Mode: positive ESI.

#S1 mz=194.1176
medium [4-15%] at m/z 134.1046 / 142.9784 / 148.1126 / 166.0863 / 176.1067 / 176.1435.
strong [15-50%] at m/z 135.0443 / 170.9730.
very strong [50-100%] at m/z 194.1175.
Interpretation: Likely formula C11H15NO2 ([M+H]+, ion C11H16NO2+). Elutes at 3.2 min.

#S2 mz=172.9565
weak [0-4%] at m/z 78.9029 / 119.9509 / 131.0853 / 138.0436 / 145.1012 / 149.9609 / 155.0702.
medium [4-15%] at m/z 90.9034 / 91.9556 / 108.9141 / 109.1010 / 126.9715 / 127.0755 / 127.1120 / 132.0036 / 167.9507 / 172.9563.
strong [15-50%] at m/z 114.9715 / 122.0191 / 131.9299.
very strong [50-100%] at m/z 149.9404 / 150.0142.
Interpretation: Likely inorganic or metal-containing ion. Estimated probability 0.80. Elutes at 3.2 min.

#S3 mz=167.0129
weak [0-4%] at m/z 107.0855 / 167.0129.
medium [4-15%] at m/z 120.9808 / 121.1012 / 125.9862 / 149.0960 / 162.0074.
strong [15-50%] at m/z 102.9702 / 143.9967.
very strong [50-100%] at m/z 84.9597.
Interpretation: Likely inorganic or metal-containing ion. Estimated probability 0.80. Elutes at 3.2 min.

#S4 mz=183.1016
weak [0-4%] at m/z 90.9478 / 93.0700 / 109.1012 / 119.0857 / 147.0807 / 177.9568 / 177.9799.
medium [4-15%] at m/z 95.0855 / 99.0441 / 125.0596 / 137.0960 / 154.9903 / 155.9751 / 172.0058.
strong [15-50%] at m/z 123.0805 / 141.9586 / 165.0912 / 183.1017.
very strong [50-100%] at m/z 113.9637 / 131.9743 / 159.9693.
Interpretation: Ion formula C10H15O3+; adduct and structure open. This scan alone may not settle the call. Much of the strong signal is not assigned to this ion. Elutes at 3.2 min.

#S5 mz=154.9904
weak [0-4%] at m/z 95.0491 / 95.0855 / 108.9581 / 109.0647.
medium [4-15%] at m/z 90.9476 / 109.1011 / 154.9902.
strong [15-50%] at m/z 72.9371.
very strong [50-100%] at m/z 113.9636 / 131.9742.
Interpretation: Likely inorganic or metal-containing ion. Estimated probability 0.80. Elutes at 3.2 min.

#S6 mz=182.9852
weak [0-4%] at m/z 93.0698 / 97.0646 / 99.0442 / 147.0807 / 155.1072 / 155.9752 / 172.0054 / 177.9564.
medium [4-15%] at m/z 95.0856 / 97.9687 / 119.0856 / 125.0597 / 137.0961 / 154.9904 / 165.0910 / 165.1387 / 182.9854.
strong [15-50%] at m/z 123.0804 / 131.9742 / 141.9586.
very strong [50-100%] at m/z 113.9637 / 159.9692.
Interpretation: Likely inorganic or metal-containing ion. This scan alone may not settle the call. Estimated probability 0.78. Elutes at 3.2 min.

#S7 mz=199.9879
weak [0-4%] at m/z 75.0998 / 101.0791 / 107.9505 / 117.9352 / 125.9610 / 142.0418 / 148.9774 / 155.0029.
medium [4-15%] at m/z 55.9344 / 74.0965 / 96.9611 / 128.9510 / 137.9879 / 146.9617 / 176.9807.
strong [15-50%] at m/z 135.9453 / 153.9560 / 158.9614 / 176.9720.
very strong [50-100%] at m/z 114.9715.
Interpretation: Likely inorganic or metal-containing ion. Estimated probability 0.80. Elutes at 3.2 min.

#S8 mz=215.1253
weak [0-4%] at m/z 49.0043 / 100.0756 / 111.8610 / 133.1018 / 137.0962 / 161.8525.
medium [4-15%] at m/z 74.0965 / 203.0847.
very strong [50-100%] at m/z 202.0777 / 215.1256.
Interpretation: Ion formula C9H20NaO4+; adduct and structure open. This ion alone may not settle the call. Elutes at 3.2 min.

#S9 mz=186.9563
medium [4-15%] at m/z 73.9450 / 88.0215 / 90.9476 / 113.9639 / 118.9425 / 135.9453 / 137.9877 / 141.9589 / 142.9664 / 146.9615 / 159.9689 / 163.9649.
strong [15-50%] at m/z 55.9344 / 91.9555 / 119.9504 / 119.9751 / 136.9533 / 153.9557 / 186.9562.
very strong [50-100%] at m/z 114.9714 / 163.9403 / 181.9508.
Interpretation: Likely inorganic or metal-containing ion. Estimated probability 0.80. Elutes at 3.2 min.

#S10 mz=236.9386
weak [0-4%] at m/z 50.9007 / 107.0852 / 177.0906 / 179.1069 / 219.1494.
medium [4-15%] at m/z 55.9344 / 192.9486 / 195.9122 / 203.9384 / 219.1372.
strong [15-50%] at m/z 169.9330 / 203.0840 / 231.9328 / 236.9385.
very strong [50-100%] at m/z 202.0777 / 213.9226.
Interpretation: Likely inorganic or metal-containing ion. Estimated probability 0.80. Elutes at 3.3 min.

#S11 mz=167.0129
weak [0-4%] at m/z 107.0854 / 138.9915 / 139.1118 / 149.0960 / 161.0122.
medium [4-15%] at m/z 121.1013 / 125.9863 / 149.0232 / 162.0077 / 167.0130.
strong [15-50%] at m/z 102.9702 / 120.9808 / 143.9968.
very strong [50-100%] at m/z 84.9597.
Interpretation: Likely inorganic or metal-containing ion. Estimated probability 0.80. Elutes at 3.3 min.

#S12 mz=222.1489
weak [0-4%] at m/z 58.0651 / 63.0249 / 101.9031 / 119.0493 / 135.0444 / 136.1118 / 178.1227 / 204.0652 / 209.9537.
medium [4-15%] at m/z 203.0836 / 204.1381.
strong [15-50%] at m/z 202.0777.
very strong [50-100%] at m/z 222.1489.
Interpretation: Ion formula C13H20NO2+; adduct and structure open. This scan alone may not settle the call. Elutes at 3.3 min.

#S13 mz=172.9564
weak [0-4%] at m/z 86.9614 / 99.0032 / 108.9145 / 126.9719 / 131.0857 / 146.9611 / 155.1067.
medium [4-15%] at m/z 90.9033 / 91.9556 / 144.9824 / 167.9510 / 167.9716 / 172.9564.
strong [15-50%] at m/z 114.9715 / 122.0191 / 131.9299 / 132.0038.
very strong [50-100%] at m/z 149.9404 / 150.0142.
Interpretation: Likely inorganic or metal-containing ion. Estimated probability 0.80. Elutes at 3.3 min.

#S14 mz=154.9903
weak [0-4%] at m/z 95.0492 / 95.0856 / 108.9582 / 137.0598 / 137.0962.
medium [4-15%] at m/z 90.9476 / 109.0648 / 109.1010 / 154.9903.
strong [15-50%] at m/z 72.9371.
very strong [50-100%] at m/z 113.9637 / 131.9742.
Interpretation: Likely inorganic or metal-containing ion. Estimated probability 0.80. Elutes at 3.3 min.

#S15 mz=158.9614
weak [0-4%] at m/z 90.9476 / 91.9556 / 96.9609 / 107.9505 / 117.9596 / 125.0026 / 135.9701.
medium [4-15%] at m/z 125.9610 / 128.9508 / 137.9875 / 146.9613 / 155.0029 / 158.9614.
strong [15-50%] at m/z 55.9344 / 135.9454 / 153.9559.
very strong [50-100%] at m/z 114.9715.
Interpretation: Likely inorganic or metal-containing ion. Estimated probability 0.80. Elutes at 3.3 min.

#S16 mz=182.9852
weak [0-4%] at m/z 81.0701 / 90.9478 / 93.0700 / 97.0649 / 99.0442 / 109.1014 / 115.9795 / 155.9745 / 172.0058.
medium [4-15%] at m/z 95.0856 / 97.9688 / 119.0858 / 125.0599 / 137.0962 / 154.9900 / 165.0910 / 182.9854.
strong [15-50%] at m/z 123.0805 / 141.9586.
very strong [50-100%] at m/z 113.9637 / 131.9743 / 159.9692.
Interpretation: Likely inorganic or metal-containing ion. This scan alone may not settle the call. Estimated probability 0.78. Elutes at 3.3 min.

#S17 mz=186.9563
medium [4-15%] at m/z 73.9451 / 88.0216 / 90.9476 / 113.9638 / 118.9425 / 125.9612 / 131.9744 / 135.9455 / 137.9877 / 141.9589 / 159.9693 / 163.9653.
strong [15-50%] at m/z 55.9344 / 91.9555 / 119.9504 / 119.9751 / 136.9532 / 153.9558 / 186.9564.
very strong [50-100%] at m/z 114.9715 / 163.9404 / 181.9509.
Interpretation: Likely inorganic or metal-containing ion. Estimated probability 0.80. Elutes at 3.3 min.

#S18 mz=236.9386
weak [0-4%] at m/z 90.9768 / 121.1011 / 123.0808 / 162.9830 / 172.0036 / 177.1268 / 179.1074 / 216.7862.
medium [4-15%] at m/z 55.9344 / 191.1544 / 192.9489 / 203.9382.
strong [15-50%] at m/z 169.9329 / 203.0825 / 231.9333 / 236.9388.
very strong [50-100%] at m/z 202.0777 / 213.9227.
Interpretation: Likely inorganic or metal-containing ion. Estimated probability 0.80. Elutes at 3.4 min.

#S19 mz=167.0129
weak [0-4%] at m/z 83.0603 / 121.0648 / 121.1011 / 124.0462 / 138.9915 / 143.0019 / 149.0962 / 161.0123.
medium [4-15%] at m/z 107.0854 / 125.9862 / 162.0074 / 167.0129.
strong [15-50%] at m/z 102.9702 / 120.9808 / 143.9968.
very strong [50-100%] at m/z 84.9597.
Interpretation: Likely inorganic or metal-containing ion. Estimated probability 0.80. Elutes at 3.4 min.

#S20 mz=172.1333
weak [0-4%] at m/z 89.0708 / 107.9502 / 109.1014 / 113.0959 / 149.9405 / 154.1231 / 163.8087.
medium [4-15%] at m/z 89.9398 / 95.0855 [C7H11+] / 112.1120 [C7H14N+] / 125.9611.
strong [15-50%] at m/z 130.9664 / 172.1333 [precursor].
very strong [50-100%] at m/z 130.1226 [C7H16NO+] / 148.9770.
Interpretation: Likely formula C9H17NO2 ([M+H]+, ion C9H18NO2+). Estimated probability 0.83. Elutes at 3.4 min.
Structure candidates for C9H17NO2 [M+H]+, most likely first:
- N-(6-oxoheptyl)acetamide, CC(=O)CCCCCNC(C)=O 0.09
- N-(5-oxoheptyl)acetamide, CCC(=O)CCCCNC(C)=O 0.06
- N-(7-oxoheptyl)acetamide, CC(=O)NCCCCCCC=O 0.04
- not listed 0.81

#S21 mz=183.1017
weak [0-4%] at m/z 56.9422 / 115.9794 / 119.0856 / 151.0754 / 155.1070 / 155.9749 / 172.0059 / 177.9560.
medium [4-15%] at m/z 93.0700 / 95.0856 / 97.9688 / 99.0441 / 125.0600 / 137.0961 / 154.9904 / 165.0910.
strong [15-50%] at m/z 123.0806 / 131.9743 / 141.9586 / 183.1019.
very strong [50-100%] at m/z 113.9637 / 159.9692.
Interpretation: Best ion formula, uncertain: C10H15O3+. This ion alone may not settle the call. Much of the strong signal is not assigned to this ion. Elutes at 3.4 min.

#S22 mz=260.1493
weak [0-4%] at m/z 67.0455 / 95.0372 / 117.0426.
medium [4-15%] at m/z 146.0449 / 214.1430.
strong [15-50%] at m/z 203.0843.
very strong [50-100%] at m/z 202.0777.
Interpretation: Best ion formula, uncertain: C12H22NO5+. This ion alone may not settle the call. Much of the strong signal is not assigned to this ion. Elutes at 3.4 min.

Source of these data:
Listed for the study as a whole: Synechococcus, environmental samples
Instrument: Orbitrap Exploris 480
Preparation in this study: Seawater DOM extracted by PPL SPE, mixed with Synechococcus methanol extract, redissolved in 50% methanol. Hypersil Gold C18 column, water/acetonitrile with 0.1% formic acid gradient, Orbitrap Exploris 480, HESI positive mode, MS2 DDA.
Method: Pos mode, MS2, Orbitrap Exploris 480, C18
Material: algal extract only
Study: DOM Interlab Ring Trial LCMS - Lab 26
Repository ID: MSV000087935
